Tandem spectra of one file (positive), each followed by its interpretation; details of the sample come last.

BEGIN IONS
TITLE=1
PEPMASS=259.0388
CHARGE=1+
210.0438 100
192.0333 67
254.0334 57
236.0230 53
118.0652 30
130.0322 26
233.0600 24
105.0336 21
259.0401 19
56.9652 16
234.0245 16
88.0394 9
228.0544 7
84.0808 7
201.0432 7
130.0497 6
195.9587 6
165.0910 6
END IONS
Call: Likely metal adduct ion. It comes off at 89 s.

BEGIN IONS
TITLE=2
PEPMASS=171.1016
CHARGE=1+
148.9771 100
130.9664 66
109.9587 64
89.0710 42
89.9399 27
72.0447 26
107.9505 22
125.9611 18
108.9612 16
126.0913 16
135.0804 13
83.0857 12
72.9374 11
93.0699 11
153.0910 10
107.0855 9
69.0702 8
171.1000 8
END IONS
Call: C9H15O3+; most likely C9H14O3 as [M+H]+. No structure assigned. Some main peaks are unassigned, so the spectrum may be mixed. It comes off at 89 s.

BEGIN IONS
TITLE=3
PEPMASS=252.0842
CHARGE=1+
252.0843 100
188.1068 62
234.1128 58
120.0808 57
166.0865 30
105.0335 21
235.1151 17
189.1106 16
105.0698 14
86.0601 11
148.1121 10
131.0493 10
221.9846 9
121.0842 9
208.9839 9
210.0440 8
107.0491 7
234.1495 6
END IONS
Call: Small ions: 120.0808 C8H10N+, 107.0491 C7H7O+, 86.0601 C4H8NO+. No formula scored well. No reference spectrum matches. It comes off at 89 s.

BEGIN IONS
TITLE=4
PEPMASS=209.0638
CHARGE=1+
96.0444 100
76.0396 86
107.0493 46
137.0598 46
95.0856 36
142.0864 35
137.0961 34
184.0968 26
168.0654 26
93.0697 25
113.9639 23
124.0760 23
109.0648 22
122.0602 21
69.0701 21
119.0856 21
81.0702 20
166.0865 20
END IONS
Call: Small ions: 137.0961 C9H13O+, 119.0856 C9H11+, 109.0648 C7H9O+, 107.0493 C7H7O+, 95.0856 C7H11+, 93.0697 C7H9+, 81.0702 C6H9+, 76.0396 C2H6NO2+, 69.0701 C5H9+. No formula scored well. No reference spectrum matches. It comes off at 90 s.

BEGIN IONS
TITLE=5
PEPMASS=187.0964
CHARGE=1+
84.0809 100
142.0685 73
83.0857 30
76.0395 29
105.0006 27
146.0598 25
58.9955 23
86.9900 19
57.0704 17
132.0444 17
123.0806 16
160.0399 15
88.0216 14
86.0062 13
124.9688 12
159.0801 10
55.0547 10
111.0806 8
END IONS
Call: Mass differences fit CH2O2 + H2O to 123.0806. Small ions: 123.0806 C8H11O+, 111.0806 C7H11O+, 84.0809 C5H10N+, 83.0857 C6H11+, 57.0704 C4H9+, 55.0547 C4H7+. No formula scored well. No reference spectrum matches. It comes off at 90 s.

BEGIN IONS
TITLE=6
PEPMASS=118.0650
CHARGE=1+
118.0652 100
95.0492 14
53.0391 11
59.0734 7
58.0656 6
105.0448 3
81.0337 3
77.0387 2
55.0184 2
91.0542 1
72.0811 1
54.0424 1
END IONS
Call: Ion formula C8H8N+; adduct and structure open. It comes off at 90 s.

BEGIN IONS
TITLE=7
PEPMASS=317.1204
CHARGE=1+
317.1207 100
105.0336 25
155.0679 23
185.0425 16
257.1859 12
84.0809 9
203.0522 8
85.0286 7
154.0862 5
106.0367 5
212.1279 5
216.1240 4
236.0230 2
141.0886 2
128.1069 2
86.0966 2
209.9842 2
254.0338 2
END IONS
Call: Mass differences fit C6H10O5 to 155.0679. Small ions: 154.0862 C8H12NO2+, 128.1069 C7H14NO+, 86.0966 C5H12N+, 85.0286 C4H5O2+, 84.0809 C5H10N+. No formula scored well. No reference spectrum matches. It comes off at 90 s.

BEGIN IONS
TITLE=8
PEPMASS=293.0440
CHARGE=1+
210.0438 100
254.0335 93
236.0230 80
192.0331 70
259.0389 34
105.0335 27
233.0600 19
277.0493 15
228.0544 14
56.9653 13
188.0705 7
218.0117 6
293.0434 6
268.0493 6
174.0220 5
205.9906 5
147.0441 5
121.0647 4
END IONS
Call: Likely calcium adduct ion: CaC11H13N2O5+. It comes off at 91 s.

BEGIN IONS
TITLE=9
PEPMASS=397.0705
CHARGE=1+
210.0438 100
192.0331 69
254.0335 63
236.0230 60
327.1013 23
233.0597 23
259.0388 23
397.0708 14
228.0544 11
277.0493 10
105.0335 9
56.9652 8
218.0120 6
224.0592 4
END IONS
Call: Candidate ion formulas, none certain: C16H17N2O8S+ 0.38. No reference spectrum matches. It comes off at 91 s.

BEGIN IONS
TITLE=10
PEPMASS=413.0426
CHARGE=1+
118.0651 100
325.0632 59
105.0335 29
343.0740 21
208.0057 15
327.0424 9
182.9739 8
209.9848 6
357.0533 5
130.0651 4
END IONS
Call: Likely iron adduct ion: FeC18H17N2O6+. It comes off at 92 s.

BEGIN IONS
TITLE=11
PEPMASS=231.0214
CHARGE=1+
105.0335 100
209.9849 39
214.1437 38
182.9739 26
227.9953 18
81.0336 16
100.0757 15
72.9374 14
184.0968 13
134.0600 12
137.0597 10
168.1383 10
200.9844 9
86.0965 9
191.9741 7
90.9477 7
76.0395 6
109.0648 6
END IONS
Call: Small ions: 76.0395 C2H6NO2+. No formula scored well. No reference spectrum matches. It comes off at 92 s.

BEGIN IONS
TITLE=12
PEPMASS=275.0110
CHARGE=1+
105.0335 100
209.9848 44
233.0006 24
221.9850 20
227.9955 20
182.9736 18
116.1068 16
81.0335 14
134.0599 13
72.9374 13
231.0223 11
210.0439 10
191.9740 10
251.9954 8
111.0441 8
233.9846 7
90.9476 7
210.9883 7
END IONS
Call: Likely iron adduct ion: FeC11H11N2O3+. It comes off at 92 s.

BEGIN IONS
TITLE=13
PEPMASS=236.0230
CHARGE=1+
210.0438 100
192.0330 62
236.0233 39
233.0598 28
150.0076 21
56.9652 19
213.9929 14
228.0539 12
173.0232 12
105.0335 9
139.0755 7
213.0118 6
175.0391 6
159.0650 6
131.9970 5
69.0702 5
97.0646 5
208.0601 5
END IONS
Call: Mass differences fit CO2 to 192.0330. Small ions: 69.0702 C5H9+. No formula scored well. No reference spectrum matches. It comes off at 93 s.

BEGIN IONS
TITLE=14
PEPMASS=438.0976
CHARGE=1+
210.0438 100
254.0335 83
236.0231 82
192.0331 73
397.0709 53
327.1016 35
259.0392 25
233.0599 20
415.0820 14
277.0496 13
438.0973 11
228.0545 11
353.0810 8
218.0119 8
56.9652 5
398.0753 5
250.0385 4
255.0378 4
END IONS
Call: Candidate ion formulas, none certain: C18H20N3O8S+ 0.14; C21H21NNaO6S+ 0.13. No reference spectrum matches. It comes off at 93 s.

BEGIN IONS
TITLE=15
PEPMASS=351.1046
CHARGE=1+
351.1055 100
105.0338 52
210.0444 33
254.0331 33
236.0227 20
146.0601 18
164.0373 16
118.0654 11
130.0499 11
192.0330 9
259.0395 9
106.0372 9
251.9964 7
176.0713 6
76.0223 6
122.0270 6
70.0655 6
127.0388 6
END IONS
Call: Small ions: 130.0499 C5H8NO3+, 127.0388 C6H7O3+, 118.0654 C8H8N+, 70.0655 C4H8N+. No formula scored well. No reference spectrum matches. It comes off at 96 s.

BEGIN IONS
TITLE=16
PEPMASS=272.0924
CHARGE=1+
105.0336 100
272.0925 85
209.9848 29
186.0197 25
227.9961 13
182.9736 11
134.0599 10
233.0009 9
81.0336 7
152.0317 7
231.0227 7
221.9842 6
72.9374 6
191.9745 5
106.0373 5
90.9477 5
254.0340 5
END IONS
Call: Likely iron adduct ion: FeC9H23NO3Na+. It comes off at 96 s.

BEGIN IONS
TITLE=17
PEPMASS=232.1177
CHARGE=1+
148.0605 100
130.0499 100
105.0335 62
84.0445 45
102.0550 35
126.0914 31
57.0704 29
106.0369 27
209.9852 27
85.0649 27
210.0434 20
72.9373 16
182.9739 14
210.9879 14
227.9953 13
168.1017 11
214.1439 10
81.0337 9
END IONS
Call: C10H18NO5+; most likely C10H17NO5 as [M+H]+. No structure assigned. It comes off at 96 s.
Possible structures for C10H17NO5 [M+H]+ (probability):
39% CC(C)CC(=O)NC(CCC(=O)O)C(=O)O
11% 2-(2-methylbutanoylamino)pentanedioic acid, CCC(C)C(=O)NC(CCC(=O)O)C(=O)O
4% Glu-C5:0, CCCCC(=O)NC(CCC(=O)O)C(=O)O (in silico)
46% not listed
Annotated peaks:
168.1017 C9H14NO2+ loss of CH2O2 + H2O
148.0605 C5H10NO4+ loss of C5H8O
130.0499 C5H8NO3+ loss of C5H10O2
126.0914 C7H12NO+ loss of C3H6O4
105.0335 C7H5O+ loss of C3H13NO4
102.0550 C4H8NO2+ loss of C6H10O3
85.0649 C5H9O+ loss of C5H9NO4
84.0445 C4H6NO+ loss of C6H12O4
81.0337 C5H5O+ loss of C5H13NO4
57.0704 C4H9+ loss of C6H9NO5

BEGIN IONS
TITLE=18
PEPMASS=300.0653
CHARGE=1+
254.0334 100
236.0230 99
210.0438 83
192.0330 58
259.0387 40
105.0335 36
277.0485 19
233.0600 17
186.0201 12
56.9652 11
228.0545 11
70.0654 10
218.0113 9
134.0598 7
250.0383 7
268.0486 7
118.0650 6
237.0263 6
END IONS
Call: Small ions: 118.0650 C8H8N+, 70.0654 C4H8N+. No formula scored well. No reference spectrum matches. It comes off at 97 s.

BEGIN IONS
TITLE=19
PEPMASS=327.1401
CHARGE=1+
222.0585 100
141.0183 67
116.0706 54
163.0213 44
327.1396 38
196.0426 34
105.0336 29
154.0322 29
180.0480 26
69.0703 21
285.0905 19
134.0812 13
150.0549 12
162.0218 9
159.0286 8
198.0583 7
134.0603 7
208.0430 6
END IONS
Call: Small ions: 134.0812 C5H12NO3+, 116.0706 C5H10NO2+, 69.0703 C5H9+. No formula scored well. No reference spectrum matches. It comes off at 97 s.

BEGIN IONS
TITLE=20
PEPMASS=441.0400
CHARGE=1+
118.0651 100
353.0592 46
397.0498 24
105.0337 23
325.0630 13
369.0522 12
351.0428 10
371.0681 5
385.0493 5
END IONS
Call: Mass differences fit CO2 to 397.0498. Small ions: 118.0651 C8H8N+. Candidate ion formulas, none certain: C15H18N2NaO8S2+ 0.08. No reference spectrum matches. It comes off at 97 s.

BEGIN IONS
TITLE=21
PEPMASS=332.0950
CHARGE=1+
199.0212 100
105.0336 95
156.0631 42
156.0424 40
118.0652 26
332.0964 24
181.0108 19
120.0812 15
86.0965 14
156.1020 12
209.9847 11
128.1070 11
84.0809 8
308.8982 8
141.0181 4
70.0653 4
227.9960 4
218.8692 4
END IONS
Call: Mass differences fit C6H8O6 to 156.0631. Small ions: 128.1070 C7H14NO+, 120.0812 C8H10N+, 118.0652 C8H8N+, 86.0965 C5H12N+, 84.0809 C5H10N+. Candidate ion formulas, none certain: C11H19NNaO9+ 0.46. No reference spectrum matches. It comes off at 97 s.

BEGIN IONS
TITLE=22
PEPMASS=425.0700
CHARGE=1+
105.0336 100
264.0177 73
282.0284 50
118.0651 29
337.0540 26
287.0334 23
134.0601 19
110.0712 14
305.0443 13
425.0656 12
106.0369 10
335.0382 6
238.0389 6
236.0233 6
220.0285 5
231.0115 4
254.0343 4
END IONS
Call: Small ions: 118.0651 C8H8N+, 110.0712 C5H8N3+. No formula scored well. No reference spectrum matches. It comes off at 97 s.

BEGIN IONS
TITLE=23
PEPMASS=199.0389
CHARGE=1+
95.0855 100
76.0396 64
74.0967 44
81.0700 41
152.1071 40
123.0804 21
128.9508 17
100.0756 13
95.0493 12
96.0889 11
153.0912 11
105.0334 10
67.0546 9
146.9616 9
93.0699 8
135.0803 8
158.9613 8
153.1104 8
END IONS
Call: Small ions: 76.0396 C2H6NO2+. No formula scored well. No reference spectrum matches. It comes off at 98 s.

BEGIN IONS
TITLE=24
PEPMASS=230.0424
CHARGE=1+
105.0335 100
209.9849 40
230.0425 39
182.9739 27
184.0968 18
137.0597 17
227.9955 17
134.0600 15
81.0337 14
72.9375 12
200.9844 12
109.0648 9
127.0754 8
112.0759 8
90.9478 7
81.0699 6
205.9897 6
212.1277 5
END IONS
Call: Best ion formula, uncertain: C10H9NNaO4+. This ion alone may not settle the call. It comes off at 99 s.
Annotated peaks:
230.0425 precursor
137.0597 C8H9O2+ loss of C2NNaO2
134.0600 C8H8NO+ loss of C2HNaO3
109.0648 C7H9O+ loss of C3NNaO3
105.0335 C7H5O+ loss of C3H4NNaO3
81.0337 C5H5O+ loss of C5H4NNaO3

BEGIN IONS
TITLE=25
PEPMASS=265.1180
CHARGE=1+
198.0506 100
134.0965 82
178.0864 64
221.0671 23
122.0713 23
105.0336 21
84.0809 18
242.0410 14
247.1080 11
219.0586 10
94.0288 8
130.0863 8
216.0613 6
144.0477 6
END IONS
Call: Best ion formula, uncertain: C13H17N2O4+. It comes off at 100 s.
Annotated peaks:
247.1080 C13H15N2O3+ loss of H2O
178.0864 C10H12NO2+ loss of C3H5NO2
134.0965 C9H12N+ loss of C4H5NO4
130.0863 C6H12NO2+ loss of C7H5NO2
105.0336 C7H5O+ loss of C6H12N2O3
94.0288 C5H4NO+ loss of C8H13NO3
84.0809 C5H10N+ loss of C8H7NO4

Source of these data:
Sample origin: Mus musculus
Instrument: Q Exactive
Extract: methanol-water (4:1)
Treatment: sleep deprivation
Material: serum
Method: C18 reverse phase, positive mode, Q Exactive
Strain: C57BL/6N
Project: ONR Primary - plasma
Keywords: sleep, GNPS, plasma, metabolomics
Repository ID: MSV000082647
